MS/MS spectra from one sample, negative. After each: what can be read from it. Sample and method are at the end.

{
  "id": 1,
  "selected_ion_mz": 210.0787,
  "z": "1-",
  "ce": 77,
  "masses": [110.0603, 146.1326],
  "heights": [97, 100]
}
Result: The ion is C11H8N5-. A better scan would help confirm this. Much of the strong signal is not assigned to this ion. Retention time: 1165 s.

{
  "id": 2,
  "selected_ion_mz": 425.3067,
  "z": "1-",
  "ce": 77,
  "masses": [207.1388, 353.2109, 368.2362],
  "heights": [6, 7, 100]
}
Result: C28H41O3-; most likely C28H42O3 as [M-H]-. No structure assigned. Retention time: 41 s.
Possible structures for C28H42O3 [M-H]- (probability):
  CC(C)(C)c1cc(O)cc(C(C)(C)C)c1Oc1c(C(C)(C)C)cc(O)cc1C(C)(C)C: 0.11
  CC(C)(C)c1cc(Oc2cc(C(C)(C)C)c(O)c(C(C)(C)C)c2)cc(C(C)(C)C)c1O: 0.08
  CC(C)(C)c1cc(Oc2cc(C(C)(C)C)c(O)cc2C(C)(C)C)c(C(C)(C)C)cc1O: 0.04
  3,5-dibutyl-4-(2,6-dibutyl-4-hydroxyphenoxy)phenol, CCCCc1cc(O)cc(CCCC)c1Oc1c(CCCC)cc(O)cc1CCCC: 0.04
  something else: 0.73
Assigned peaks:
  368.2362: C24H32O3-•
  207.1388: C13H19O2-

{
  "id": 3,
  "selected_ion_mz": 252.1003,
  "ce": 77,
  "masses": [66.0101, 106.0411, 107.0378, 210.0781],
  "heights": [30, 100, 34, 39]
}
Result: [M-H]- of C12H11N7; a weak lead is Triamterene, Nc1nc(N)c2nc(-c3ccccc3)c(N)nc2n1 or something close to it. Retention time: 94 s.
Possible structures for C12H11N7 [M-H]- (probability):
  Triamterene, Nc1nc(N)c2nc(-c3ccccc3)c(N)nc2n1: 0.48
  ampyrimine, Nc1nc(N)c2c(-c3ccccc3)nc(N)nc2n1: 0.06
  something else: 0.46
Assigned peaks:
  210.0781: C11H8N5- (loss of CH2N2)
  106.0411: C5H4N3-

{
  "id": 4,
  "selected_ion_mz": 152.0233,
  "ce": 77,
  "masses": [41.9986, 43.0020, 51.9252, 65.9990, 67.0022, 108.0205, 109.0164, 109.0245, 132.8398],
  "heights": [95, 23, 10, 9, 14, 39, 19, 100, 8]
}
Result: No confident formula. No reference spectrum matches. The spectrum may be mixed. Retention time: 225 s.

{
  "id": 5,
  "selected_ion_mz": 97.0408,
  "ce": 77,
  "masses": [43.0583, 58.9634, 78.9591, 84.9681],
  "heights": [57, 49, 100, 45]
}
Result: Tentative composition C4H5N2O-. Much of the strong signal is not assigned to this ion. Retention time: 1172 s.

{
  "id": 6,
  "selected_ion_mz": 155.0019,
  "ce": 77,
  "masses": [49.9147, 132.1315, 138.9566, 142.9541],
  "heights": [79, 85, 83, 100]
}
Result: Likely inorganic or metal-containing ion. Retention time: 406 s.

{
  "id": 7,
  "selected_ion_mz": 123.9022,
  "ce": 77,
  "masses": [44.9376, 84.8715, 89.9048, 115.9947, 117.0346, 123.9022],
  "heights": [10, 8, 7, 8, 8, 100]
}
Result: Likely inorganic or metal-containing ion. Retention time: 718 s.

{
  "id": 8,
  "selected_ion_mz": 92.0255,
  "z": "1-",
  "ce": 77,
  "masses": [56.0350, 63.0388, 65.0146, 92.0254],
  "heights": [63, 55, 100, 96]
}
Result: C4H2N3-; most likely C4H3N3 as [M-H]-. No structure assigned. Retention time: 224 s.

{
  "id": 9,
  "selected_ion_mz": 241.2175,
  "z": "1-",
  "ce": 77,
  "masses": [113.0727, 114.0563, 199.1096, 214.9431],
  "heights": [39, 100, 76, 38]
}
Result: The ion is C15H29O2-. Much of the strong signal is not assigned to this ion. Retention time: 730 s.

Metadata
Mass spectrometer: Thermo Orbitrap Exploris 240
Run type: pooled QC
This injection: material: Bacterial cells
Title: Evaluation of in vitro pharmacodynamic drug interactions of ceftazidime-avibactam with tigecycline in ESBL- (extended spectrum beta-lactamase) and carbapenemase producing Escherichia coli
